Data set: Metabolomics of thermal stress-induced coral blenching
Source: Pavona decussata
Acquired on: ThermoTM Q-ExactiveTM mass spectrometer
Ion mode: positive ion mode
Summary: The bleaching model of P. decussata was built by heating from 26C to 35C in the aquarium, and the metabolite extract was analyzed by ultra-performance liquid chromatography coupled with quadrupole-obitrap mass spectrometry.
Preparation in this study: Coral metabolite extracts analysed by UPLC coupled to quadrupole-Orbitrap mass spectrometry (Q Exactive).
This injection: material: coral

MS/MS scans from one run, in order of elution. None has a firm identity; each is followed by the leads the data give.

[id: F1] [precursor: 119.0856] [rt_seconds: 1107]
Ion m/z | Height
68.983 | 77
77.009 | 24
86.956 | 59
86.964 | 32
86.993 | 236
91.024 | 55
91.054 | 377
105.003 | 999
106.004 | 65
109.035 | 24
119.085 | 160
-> Tentative composition C9H11+. May be an in-source fragment. Much of the strong signal is not assigned to this ion.

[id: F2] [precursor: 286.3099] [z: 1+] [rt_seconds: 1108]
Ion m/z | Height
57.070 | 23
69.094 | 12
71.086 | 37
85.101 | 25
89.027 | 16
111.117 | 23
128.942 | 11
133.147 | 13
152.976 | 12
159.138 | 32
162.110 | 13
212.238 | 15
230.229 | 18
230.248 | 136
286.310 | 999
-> Ion C18H40NO+, likely [M+H]+ of C18H39NO; structure open.
Peaks:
- 286.310 precursor
- 230.248 C14H32NO+ (C4H8 lost)
- 212.238 C14H30N+ (C4H10O lost)
- 111.117 C8H15+
- 85.101 C6H13+
- 71.086 C5H11+
- 57.070 C4H9+

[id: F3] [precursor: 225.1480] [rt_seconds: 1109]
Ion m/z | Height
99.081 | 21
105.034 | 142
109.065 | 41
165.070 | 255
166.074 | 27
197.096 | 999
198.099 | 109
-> Tentative composition C13H21O3+. This ion alone may not settle the call. Much of the strong signal is not assigned to this ion.

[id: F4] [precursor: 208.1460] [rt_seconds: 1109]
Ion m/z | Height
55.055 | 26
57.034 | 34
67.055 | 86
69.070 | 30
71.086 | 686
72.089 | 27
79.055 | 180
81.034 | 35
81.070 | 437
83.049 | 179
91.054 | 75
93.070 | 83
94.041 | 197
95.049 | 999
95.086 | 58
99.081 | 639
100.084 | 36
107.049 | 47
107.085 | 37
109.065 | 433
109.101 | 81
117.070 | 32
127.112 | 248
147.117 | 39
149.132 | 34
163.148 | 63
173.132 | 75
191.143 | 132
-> Small ions: 163.148 C12H19+, 127.112 C8H15O+, 109.101 C8H13+, 109.065 C7H9O+, 99.081 C6H11O+, 95.086 C7H11+, 95.049 C6H7O+, 93.070 C7H9+, 91.054 C7H7+, 83.049 C5H7O+, 81.070 C6H9+, 79.055 C6H7+, 71.086 C5H11+, 67.055 C5H7+.

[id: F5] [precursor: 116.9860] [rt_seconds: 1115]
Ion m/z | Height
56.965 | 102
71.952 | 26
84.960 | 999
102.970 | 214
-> Likely inorganic or metal-containing ion.

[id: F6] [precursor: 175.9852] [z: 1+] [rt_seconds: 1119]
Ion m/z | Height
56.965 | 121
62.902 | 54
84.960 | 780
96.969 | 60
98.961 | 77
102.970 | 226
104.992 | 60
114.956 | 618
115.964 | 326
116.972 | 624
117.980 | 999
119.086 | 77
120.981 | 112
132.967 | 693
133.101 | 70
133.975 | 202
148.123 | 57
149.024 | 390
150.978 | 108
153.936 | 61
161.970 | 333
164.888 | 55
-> Likely inorganic or metal-containing ion.

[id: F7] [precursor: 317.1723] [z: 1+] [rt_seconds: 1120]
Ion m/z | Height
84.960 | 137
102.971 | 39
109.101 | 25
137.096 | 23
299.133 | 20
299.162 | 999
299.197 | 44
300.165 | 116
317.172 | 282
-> Ion C17H26NaO4+, likely [M+Na]+ of C17H26O4; structure open.
Peaks:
- 317.172 precursor
- 299.162 C17H24NaO3+ (H2O lost)
Ranked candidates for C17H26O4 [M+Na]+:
- 2-decyl-4,6-dihydroxybenzoic acid, CCCCCCCCCCc1cc(O)cc(O)c1C(=O)O, p=6%
- 2-hydroxy-6-(10-hydroxydecyl)benzoic acid, O=C(O)c1c(O)cccc1CCCCCCCCCCO, p=4%
- not listed, p=90%

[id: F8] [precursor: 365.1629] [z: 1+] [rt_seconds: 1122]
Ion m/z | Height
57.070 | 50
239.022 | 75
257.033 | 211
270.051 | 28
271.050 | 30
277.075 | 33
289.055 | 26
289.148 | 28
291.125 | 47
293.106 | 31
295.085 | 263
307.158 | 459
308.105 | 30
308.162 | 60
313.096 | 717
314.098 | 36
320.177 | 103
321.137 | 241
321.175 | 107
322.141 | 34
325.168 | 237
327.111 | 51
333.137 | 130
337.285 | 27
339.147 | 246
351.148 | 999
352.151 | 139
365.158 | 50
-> Likely metal adduct ion.

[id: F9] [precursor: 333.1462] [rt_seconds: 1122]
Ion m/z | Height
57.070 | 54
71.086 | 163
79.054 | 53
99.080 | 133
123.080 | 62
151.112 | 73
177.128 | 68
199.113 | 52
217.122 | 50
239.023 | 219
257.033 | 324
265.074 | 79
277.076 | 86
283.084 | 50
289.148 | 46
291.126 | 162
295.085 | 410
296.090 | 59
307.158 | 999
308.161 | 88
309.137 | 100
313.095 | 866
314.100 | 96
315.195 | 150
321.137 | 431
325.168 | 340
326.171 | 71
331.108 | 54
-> Small ions: 151.112 C10H15O+, 99.080 C6H11O+, 79.054 C6H7+, 71.086 C5H11+, 57.070 C4H9+.

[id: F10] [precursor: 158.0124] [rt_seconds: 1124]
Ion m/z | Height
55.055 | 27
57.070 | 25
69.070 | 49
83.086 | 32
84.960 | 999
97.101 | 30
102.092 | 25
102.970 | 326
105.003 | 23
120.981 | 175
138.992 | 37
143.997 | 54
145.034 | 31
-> Likely calcium adduct ion: CaC4H8NO3+.

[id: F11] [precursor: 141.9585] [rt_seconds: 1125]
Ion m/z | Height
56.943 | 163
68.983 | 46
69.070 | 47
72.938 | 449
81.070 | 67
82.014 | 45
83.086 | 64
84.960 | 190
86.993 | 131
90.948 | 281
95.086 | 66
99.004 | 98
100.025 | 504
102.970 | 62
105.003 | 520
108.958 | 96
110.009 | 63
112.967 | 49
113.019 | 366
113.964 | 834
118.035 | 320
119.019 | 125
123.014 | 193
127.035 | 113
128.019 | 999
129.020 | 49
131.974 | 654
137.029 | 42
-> Likely iron adduct ion: FeC3H4NO2+.

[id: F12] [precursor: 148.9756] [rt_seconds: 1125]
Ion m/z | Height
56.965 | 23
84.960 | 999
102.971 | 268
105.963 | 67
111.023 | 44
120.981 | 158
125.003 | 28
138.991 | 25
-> Neutral losses: CO to 120.981, CH2O2 to 102.971, CH2O2 + H2O to 84.960.

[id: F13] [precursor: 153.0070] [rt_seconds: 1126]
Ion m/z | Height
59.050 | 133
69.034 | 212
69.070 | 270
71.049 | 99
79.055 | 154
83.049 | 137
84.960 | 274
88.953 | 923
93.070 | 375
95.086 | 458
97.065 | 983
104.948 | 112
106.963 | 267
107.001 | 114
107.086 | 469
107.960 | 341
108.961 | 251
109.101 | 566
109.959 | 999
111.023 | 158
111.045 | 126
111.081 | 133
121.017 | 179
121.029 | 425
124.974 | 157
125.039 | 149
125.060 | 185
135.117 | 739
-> Neutral losses: CH2O2 to 107.001.

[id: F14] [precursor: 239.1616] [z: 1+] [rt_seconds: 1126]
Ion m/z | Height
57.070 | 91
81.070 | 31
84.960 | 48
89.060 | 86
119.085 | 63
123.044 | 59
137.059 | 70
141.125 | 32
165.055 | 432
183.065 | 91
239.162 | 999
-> The ion is C12H24NaO3+. This ion alone may not settle the call.

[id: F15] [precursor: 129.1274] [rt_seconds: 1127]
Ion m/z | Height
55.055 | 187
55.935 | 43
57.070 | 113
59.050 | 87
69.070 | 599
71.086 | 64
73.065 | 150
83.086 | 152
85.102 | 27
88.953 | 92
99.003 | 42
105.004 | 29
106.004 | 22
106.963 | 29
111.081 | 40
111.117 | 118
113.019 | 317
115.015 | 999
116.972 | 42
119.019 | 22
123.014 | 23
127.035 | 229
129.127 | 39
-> Ion C8H17O+, likely [M+H]+ of C8H16O; structure open. Much of the strong signal is not assigned to this ion.

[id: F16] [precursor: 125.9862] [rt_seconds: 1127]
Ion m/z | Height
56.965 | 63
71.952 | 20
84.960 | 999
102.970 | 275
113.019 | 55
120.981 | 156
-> Likely calcium adduct ion: CaC3H4NO2+.

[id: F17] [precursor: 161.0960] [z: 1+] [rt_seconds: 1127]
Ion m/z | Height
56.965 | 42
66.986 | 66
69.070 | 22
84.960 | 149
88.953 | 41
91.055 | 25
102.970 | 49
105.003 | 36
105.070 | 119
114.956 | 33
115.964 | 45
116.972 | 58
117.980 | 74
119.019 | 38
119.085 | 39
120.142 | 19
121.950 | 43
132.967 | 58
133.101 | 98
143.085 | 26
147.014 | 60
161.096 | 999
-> Tentative composition C11H13O+.

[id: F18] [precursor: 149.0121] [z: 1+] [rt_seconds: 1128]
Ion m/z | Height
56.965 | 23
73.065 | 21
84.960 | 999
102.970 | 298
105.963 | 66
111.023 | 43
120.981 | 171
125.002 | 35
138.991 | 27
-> Likely calcium adduct ion: CaC3H9O4+.

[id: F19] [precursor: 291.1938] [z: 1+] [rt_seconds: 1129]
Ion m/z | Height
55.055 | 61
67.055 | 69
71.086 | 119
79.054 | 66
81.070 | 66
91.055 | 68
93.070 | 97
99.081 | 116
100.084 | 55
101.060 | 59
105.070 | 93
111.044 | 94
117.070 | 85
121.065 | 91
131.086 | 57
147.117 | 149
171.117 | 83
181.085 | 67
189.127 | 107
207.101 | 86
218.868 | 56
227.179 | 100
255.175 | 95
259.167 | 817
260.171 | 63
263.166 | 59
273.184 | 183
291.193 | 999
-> Neutral losses: H2O to 273.184, CH4O to 259.167, CH2O2 + H2O to 227.179. Small ions: 171.117 C13H15+, 147.117 C11H15+, 121.065 C8H9O+, 105.070 C8H9+, 101.060 C5H9O2+, 99.081 C6H11O+, 93.070 C7H9+, 91.055 C7H7+, 81.070 C6H9+, 79.054 C6H7+, 71.086 C5H11+, 67.055 C5H7+, 55.055 C4H7+.
